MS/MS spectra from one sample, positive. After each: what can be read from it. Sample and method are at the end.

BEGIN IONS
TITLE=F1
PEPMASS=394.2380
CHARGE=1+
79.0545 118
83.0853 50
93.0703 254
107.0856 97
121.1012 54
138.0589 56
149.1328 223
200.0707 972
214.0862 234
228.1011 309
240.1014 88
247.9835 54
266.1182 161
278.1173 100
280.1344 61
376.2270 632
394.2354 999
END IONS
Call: Mass differences fit H2O to 376.2270. Fragments with one fitting formula: 149.1328 C11H17+, 121.1012 C9H13+, 107.0856 C8H11+, 93.0703 C7H9+, 79.0545 C6H7+. Eluted at 310 s.

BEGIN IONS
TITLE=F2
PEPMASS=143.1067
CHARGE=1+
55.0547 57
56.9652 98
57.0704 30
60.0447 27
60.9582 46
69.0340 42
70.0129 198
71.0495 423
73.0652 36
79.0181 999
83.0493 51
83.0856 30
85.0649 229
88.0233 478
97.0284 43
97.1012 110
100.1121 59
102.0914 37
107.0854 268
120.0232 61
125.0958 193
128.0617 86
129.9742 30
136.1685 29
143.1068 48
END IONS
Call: Mass differences fit H2O to 125.0958, 2 H2O to 107.0854, CH2O2 to 97.1012. Assigned ions: 107.0854 C8H11+, 85.0649 C5H9O+, 71.0495 C4H7O+. Likely formula C8H14O2 ([M+H]+, ion C8H15O2+). Much of the strong signal is not assigned to this ion. Eluted at 413 s.

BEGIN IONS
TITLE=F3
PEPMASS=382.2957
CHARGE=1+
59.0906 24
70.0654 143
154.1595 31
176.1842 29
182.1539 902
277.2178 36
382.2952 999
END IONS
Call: Main product ions: 182.1539 C11H20NO+, 70.0654 C4H8N+. Ion formula probably C22H40NO4+. Estimated probability 0.81. Eluted at 291 s.

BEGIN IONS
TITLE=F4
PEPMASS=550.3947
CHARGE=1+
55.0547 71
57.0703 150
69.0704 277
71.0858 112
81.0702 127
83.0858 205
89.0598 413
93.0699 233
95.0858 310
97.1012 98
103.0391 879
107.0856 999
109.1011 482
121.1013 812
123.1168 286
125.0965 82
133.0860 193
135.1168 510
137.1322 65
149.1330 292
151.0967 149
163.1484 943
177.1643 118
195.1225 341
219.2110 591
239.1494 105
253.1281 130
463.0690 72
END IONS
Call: Fragments: 219.2110 C16H27+, 163.1484 C12H19+, 135.1168 C10H15+, 121.1013 C9H13+, 107.0856 C8H11+, 103.0391 C4H7O3+. Ion formula probably C28H56NO9+. Estimated probability 0.54. Eluted at 376 s.

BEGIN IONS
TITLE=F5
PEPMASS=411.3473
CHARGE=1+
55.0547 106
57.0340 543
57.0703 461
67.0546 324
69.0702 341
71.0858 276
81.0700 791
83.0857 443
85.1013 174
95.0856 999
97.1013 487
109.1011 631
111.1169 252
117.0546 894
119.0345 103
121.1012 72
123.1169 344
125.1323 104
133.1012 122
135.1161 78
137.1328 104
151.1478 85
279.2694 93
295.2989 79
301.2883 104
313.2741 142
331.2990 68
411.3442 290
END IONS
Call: Main product ions: 117.0546 C5H9O3+, 95.0856 C7H11+. Ion formula probably C25H47O4+. Eluted at 447 s.

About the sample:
Source given for the study: environmental samples
Mass spectrometer: Q Exactive
Method: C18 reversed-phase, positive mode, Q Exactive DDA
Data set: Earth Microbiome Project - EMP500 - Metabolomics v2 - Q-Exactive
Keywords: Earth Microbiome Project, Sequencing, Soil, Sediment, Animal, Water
